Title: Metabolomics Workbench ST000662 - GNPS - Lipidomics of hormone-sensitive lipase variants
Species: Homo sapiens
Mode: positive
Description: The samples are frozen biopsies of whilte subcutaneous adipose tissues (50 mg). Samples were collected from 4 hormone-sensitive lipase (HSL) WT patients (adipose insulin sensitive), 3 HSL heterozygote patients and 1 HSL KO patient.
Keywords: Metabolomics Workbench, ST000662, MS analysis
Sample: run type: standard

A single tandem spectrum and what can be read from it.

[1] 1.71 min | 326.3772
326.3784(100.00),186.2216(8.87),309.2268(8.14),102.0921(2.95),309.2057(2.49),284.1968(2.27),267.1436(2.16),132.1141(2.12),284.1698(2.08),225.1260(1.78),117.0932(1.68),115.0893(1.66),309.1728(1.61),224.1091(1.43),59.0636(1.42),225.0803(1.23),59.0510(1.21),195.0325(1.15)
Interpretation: Ion formula probably C22H48N+.
